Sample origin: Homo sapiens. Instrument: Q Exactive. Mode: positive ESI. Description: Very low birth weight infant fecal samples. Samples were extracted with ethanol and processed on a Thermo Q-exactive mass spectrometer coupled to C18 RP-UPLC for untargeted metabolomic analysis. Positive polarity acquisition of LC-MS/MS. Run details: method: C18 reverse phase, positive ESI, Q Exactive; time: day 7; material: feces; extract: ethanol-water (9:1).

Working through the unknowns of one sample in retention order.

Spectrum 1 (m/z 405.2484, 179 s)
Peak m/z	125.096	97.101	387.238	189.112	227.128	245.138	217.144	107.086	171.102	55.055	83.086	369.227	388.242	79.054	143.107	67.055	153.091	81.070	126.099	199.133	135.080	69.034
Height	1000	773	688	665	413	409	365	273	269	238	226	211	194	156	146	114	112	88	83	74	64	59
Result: Best ion formula, uncertain: C20H37O8+.
Fragment ions: m/z 387.238 C20H35O7+ (loss of H2O); m/z 369.227 C20H33O6+ (loss of 2 H2O); m/z 245.138 C12H21O5+; m/z 227.128 C12H19O4+; m/z 217.144 C11H21O4+; m/z 199.133 C11H19O3+; m/z 189.112 C9H17O4+; m/z 171.102 C9H15O3+; m/z 153.091 C9H13O2+; m/z 143.107 C8H15O2+; m/z 135.080 C9H11O+; m/z 125.096 C8H13O+; m/z 107.086 C8H11+; m/z 97.101 C7H13+; m/z 83.086 C6H11+; m/z 81.070 C6H9+; m/z 79.054 C6H7+; m/z 69.034 C4H5O+; m/z 67.055 C5H7+; m/z 55.055 C4H7+

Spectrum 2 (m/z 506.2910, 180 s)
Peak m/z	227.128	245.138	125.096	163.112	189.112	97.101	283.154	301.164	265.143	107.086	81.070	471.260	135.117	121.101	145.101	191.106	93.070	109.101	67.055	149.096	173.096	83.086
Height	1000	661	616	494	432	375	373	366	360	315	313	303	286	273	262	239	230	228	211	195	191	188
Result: Best ion formula, uncertain: C26H45NNaO5S+. Another ion of the same compound would help confirm this.
Fragment ions: m/z 301.164 C16H24NNaO3+•; m/z 245.138 C12H21O5+; m/z 227.128 C12H19O4+; m/z 191.106 C12H15O2+; m/z 189.112 C9H17O4+; m/z 173.096 C12H13O+; m/z 163.112 C11H15O+; m/z 149.096 C10H13O+; m/z 145.101 C11H13+; m/z 135.117 C10H15+; m/z 125.096 C8H13O+; m/z 109.101 C8H13+; m/z 107.086 C8H11+; m/z 97.101 C7H13+; m/z 93.070 C7H9+; m/z 83.086 C6H11+; m/z 81.070 C6H9+; m/z 67.055 C5H7+

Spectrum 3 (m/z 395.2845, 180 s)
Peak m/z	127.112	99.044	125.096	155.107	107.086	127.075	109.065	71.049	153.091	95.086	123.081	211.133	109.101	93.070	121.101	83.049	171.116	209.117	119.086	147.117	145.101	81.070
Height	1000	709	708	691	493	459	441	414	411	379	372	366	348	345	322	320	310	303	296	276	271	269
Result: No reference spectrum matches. Formula: undetermined. Small ions: 171.116 C13H15+, 147.117 C11H15+, 145.101 C11H13+, 119.086 C9H11+, 109.101 C8H13+, 107.086 C8H11+, 95.086 C7H11+, 93.070 C7H9+, 81.070 C6H9+, 71.049 C4H7O+.

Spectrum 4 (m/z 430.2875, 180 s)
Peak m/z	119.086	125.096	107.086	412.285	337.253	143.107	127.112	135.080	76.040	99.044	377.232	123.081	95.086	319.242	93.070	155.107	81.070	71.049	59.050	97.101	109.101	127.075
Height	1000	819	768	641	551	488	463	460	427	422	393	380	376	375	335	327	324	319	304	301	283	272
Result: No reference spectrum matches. Tentative formulas, best first: C26H41NO2P+ (89% of fragment height). Small ions: 119.086 C9H11+, 109.101 C8H13+, 107.086 C8H11+, 97.101 C7H13+, 95.086 C7H11+, 93.070 C7H9+, 81.070 C6H9+, 76.040 C2H6NO2+, 71.049 C4H7O+, 59.050 C3H7O+.

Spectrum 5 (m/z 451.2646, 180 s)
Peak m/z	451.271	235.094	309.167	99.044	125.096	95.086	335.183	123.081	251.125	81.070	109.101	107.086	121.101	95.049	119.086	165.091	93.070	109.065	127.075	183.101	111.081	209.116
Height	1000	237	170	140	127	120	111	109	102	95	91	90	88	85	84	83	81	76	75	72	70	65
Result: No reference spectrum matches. Tentative formulas, best first: C23H40NaO7+ (100% of fragment height). Small ions: 119.086 C9H11+, 109.101 C8H13+, 107.086 C8H11+, 95.086 C7H11+, 93.070 C7H9+, 81.070 C6H9+.

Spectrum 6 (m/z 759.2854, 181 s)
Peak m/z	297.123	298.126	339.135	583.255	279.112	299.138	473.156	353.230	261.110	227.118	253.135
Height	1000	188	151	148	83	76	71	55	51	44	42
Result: C39H43N4O12+; most likely C39H42N4O12 as [M+H]+. No structure assigned. Class: Tetrapyrroles and derivatives.
Fragment ions: m/z 583.255 C33H35N4O6+; m/z 473.156 C23H25N2O9+; m/z 339.135 C19H19N2O4+; m/z 299.138 C17H19N2O3+; m/z 297.123 C17H17N2O3+; m/z 279.112 C17H15N2O2+; m/z 261.110 C10H17N2O6+; m/z 253.135 C16H17N2O+; m/z 227.118 C14H15N2O+

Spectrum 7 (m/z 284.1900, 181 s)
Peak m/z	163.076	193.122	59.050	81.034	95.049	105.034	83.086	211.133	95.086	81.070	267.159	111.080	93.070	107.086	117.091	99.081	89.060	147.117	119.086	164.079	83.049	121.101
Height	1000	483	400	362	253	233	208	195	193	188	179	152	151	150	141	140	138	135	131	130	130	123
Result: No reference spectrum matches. Formula: undetermined. Small ions: 147.117 C11H15+, 119.086 C9H11+, 107.086 C8H11+, 95.086 C7H11+, 93.070 C7H9+, 83.086 C6H11+, 83.049 C5H7O+, 81.070 C6H9+, 81.034 C5H5O+, 59.050 C3H7O+.

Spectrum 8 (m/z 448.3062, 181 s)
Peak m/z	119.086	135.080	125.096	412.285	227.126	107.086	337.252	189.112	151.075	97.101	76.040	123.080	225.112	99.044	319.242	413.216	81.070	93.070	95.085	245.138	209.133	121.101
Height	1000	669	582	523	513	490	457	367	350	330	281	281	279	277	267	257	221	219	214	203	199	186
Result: [M+H-H2O]+ of C26H43NO6; probably glycocholic acid, CC(CCC(=O)NCC(=O)O)C1CCC2C3C(O)CC4CC(O)CCC4(C)C3CC(O)C12C or a near isomer. Class: Steroids and steroid derivatives. This scan alone may not settle the call.
Fragment ions: m/z 412.285 C26H38NO3+ (loss of 2 H2O); m/z 337.252 C24H33O+; m/z 319.242 C24H31+; m/z 245.138 C12H21O5+; m/z 225.112 C12H17O4+; m/z 209.133 C16H17+; m/z 189.112 C9H17O4+; m/z 151.075 C9H11O2+; m/z 135.080 C9H11O+; m/z 125.096 C8H13O+; m/z 123.080 C8H11O+; m/z 119.086 C9H11+; m/z 107.086 C8H11+; m/z 99.044 C5H7O2+; m/z 97.101 C7H13+; m/z 95.085 C7H11+; m/z 93.070 C7H9+; m/z 81.070 C6H9+; m/z 76.040 C2H6NO2+
Chance of each structure: glycocholic acid, CC(CCC(=O)NCC(=O)O)C1CCC2C3C(O)CC4CC(O)CCC4(C)C3CC(O)C12C as [M+H-H2O]+ 0.43; CC(CCC(=O)NCC(=O)O)C1CCC2C3(O)CCC4CC(O)CCC4(C)C3CC(O)C12C as [M+H-H2O]+ 0.05; CC(CCC(=O)NCC(=O)O)C1CCC2C3C(O)C=C4CC(O)CCC4(C)C3CCC12C as [M+H]+ 0.03; not listed 0.49

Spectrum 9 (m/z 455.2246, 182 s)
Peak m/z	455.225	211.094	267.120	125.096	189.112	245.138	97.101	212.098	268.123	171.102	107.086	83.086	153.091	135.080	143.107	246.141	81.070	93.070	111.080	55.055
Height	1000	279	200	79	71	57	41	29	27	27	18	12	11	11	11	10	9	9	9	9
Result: Best ion formula, uncertain: C21H36NaO9+.
Fragment ions: m/z 455.225 C21H36NaO9+ (precursor); m/z 267.120 C12H20NaO5+; m/z 245.138 C12H21O5+; m/z 211.094 C9H16NaO4+; m/z 189.112 C9H17O4+; m/z 171.102 C9H15O3+; m/z 125.096 C8H13O+; m/z 107.086 C8H11+; m/z 97.101 C7H13+; m/z 83.086 C6H11+

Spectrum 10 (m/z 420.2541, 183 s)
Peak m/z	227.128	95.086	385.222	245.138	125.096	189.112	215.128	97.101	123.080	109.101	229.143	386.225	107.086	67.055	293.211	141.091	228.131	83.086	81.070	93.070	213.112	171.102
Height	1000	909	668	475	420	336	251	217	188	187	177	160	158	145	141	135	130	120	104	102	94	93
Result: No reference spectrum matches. Formula: undetermined. Small ions: 109.101 C8H13+, 107.086 C8H11+, 97.101 C7H13+, 95.086 C7H11+, 93.070 C7H9+, 83.086 C6H11+, 81.070 C6H9+, 67.055 C5H7+.

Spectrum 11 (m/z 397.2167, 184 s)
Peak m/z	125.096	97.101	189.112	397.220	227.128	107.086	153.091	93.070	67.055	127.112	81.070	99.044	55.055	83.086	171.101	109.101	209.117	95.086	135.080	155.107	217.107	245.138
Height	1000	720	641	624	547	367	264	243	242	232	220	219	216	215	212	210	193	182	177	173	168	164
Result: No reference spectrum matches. Tentative formulas, best first: C18H38O5PS+ (100% of fragment height). Small ions: 109.101 C8H13+, 107.086 C8H11+, 97.101 C7H13+, 95.086 C7H11+, 93.070 C7H9+, 83.086 C6H11+, 81.070 C6H9+, 67.055 C5H7+, 55.055 C4H7+.

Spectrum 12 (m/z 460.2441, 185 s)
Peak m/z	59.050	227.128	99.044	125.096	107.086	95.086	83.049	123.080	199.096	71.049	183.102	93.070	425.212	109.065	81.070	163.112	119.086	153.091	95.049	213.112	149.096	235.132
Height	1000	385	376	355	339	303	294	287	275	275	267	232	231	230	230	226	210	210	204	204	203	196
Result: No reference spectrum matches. Tentative formulas, best first: C24H34N3O6+ (96% of fragment height); C22H39NO7P+ (100% of fragment height). Small ions: 163.112 C11H15O+, 119.086 C9H11+, 107.086 C8H11+, 95.086 C7H11+, 93.070 C7H9+, 81.070 C6H9+, 71.049 C4H7O+, 59.050 C3H7O+.

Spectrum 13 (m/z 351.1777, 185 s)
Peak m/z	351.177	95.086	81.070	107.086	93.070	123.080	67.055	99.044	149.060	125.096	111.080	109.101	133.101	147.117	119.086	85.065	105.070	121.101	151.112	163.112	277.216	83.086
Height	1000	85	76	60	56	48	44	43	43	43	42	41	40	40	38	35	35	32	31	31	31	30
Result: C17H28NaO6+; most likely C17H28O6 as [M+Na]+. No structure assigned. Another ion of the same compound would help confirm this.
Fragment ions: m/z 351.177 C17H28NaO6+ (precursor); m/z 163.112 C11H15O+; m/z 151.112 C10H15O+; m/z 149.060 C9H9O2+; m/z 147.117 C11H15+; m/z 133.101 C10H13+; m/z 125.096 C8H13O+; m/z 123.080 C8H11O+; m/z 119.086 C9H11+; m/z 111.080 C7H11O+; m/z 109.101 C8H13+; m/z 107.086 C8H11+; m/z 105.070 C8H9+; m/z 99.044 C5H7O2+; m/z 95.086 C7H11+; m/z 93.070 C7H9+; m/z 85.065 C5H9O+; m/z 83.086 C6H11+; m/z 81.070 C6H9+; m/z 67.055 C5H7+

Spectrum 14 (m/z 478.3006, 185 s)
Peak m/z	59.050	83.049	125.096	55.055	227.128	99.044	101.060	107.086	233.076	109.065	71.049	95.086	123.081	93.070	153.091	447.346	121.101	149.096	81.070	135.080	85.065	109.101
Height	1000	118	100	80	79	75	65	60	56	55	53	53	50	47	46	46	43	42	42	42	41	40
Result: C23H44NO9+; most likely C23H40O9 as [M+NH4]+. No structure assigned.
Fragment ions: m/z 227.128 C12H19O4+; m/z 153.091 C9H13O2+; m/z 149.096 C10H13O+; m/z 135.080 C9H11O+; m/z 125.096 C8H13O+; m/z 123.081 C8H11O+; m/z 109.101 C8H13+; m/z 109.065 C7H9O+; m/z 107.086 C8H11+; m/z 101.060 C5H9O2+; m/z 99.044 C5H7O2+; m/z 95.086 C7H11+; m/z 93.070 C7H9+; m/z 85.065 C5H9O+; m/z 83.049 C5H7O+; m/z 81.070 C6H9+; m/z 71.049 C4H7O+; m/z 59.050 C3H7O+; m/z 55.055 C4H7+

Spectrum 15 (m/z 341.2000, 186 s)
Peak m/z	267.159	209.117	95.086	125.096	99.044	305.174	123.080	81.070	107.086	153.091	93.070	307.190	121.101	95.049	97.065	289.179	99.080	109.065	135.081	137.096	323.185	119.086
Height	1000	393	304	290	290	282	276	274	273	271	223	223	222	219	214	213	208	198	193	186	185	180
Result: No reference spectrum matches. Formula: undetermined. Small ions: 119.086 C9H11+, 107.086 C8H11+, 95.086 C7H11+, 93.070 C7H9+, 81.070 C6H9+.

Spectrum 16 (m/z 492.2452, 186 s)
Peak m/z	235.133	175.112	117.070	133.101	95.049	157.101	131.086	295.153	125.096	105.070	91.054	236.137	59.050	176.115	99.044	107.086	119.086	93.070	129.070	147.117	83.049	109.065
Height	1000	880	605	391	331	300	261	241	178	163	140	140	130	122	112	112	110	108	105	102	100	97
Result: C22H38NO11+; most likely C22H34O11 as [M+NH4]+. No structure assigned.
Fragment ions: m/z 295.153 C16H23O5+; m/z 235.133 C14H19O3+; m/z 175.112 C12H15O+; m/z 157.101 C12H13+; m/z 147.117 C11H15+; m/z 133.101 C10H13+; m/z 131.086 C10H11+; m/z 129.070 C10H9+; m/z 125.096 C8H13O+; m/z 119.086 C9H11+; m/z 117.070 C9H9+; m/z 109.065 C7H9O+; m/z 107.086 C8H11+; m/z 105.070 C8H9+; m/z 99.044 C5H7O2+; m/z 95.049 C6H7O+; m/z 93.070 C7H9+; m/z 91.054 C7H7+; m/z 83.049 C5H7O+; m/z 59.050 C3H7O+

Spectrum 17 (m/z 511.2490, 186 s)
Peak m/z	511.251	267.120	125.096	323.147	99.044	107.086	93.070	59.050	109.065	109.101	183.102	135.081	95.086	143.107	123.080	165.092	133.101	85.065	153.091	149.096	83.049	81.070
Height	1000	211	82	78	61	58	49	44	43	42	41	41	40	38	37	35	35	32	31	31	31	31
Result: Best ion formula, uncertain: C24H40NaO10+.
Fragment ions: m/z 511.251 C24H40NaO10+ (precursor); m/z 323.147 C15H24NaO6+; m/z 267.120 C12H20NaO5+; m/z 183.102 C10H15O3+; m/z 165.092 C10H13O2+; m/z 153.091 C9H13O2+; m/z 149.096 C10H13O+; m/z 143.107 C8H15O2+; m/z 135.081 C9H11O+; m/z 133.101 C10H13+; m/z 125.096 C8H13O+; m/z 123.080 C8H11O+; m/z 109.101 C8H13+; m/z 109.065 C7H9O+; m/z 107.086 C8H11+; m/z 99.044 C5H7O2+; m/z 95.086 C7H11+; m/z 93.070 C7H9+; m/z 85.065 C5H9O+; m/z 83.049 C5H7O+; m/z 81.070 C6H9+; m/z 59.050 C3H7O+

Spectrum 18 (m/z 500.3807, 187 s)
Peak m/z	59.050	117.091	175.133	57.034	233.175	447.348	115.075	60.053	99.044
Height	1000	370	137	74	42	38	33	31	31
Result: [M+NH4]+ of C24H50O9; best candidate, uncertain: PPG (8), CC(O)COC(C)COC(C)COC(C)COC(C)COC(C)COC(C)COC(C)CO.
Fragment ions: m/z 233.175 C12H25O4+; m/z 175.133 C9H19O3+; m/z 117.091 C6H13O2+; m/z 59.050 C3H7O+; m/z 57.034 C3H5O+
Chance of each structure for C24H50O9 [M+NH4]+: PPG (8), CC(O)COC(C)COC(C)COC(C)COC(C)COC(C)COC(C)COC(C)CO 0.59; CC(O)COC(C)COC(C)COC(C)COCC(C)OCC(C)OCC(C)OCC(C)O 0.08; not listed 0.33

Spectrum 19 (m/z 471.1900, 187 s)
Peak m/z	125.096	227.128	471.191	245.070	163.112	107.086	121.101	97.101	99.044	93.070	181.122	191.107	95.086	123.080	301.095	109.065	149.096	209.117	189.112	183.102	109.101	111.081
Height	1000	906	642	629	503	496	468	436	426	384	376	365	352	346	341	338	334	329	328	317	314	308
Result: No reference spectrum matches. Formula: undetermined. Small ions: 109.101 C8H13+, 107.086 C8H11+, 97.101 C7H13+, 95.086 C7H11+, 93.070 C7H9+.

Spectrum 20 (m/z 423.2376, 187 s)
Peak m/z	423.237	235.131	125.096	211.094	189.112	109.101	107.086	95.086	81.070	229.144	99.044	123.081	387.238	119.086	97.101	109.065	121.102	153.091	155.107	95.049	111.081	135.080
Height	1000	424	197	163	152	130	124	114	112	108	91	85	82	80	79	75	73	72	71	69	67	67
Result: C21H36NaO7+; most likely C21H36O7 as [M+Na]+. No structure assigned.
Fragment ions: m/z 423.237 C21H36NaO7+ (precursor); m/z 387.238 C20H35O7+ (loss of CHNa); m/z 235.131 C12H20NaO3+; m/z 229.144 C12H21O4+; m/z 211.094 C9H16NaO4+; m/z 189.112 C9H17O4+; m/z 155.107 C9H15O2+; m/z 153.091 C9H13O2+; m/z 135.080 C9H11O+; m/z 125.096 C8H13O+; m/z 123.081 C8H11O+; m/z 119.086 C9H11+; m/z 111.081 C7H11O+; m/z 109.101 C8H13+; m/z 109.065 C7H9O+; m/z 107.086 C8H11+; m/z 99.044 C5H7O2+; m/z 97.101 C7H13+; m/z 95.086 C7H11+; m/z 95.049 C6H7O+; m/z 81.070 C6H9+

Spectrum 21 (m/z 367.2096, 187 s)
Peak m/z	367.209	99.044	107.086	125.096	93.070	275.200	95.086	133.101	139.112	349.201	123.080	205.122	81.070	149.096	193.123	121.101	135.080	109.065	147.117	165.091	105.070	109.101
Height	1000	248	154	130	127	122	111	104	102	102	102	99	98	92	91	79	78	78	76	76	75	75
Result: C18H32NaO6+; most likely C18H32O6 as [M+Na]+. No structure assigned. Another ion of the same compound would help confirm this.
Fragment ions: m/z 367.209 C18H32NaO6+ (precursor); m/z 349.201 C18H30NaO5+ (loss of H2O); m/z 275.200 C18H27O2+ (loss of H5NaO4); m/z 193.123 C12H17O2+; m/z 165.091 C10H13O2+; m/z 149.096 C10H13O+; m/z 147.117 C11H15+; m/z 139.112 C9H15O+; m/z 135.080 C9H11O+; m/z 133.101 C10H13+; m/z 125.096 C8H13O+; m/z 123.080 C8H11O+; m/z 109.101 C8H13+; m/z 109.065 C7H9O+; m/z 107.086 C8H11+; m/z 105.070 C8H9+; m/z 99.044 C5H7O2+; m/z 95.086 C7H11+; m/z 93.070 C7H9+; m/z 81.070 C6H9+

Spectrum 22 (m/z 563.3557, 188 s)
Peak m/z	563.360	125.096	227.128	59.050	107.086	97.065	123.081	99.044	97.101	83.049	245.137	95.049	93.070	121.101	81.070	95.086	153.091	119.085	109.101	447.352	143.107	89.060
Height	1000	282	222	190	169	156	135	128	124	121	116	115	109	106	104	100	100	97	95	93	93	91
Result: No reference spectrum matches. Tentative formulas, best first: C32H51O8+ (96% of fragment height). Small ions: 119.085 C9H11+, 109.101 C8H13+, 107.086 C8H11+, 97.101 C7H13+, 95.086 C7H11+, 93.070 C7H9+, 89.060 C4H9O2+, 81.070 C6H9+, 59.050 C3H7O+. Commonly read as 89.060 (polyethylene glycol unit), though other structures fit.
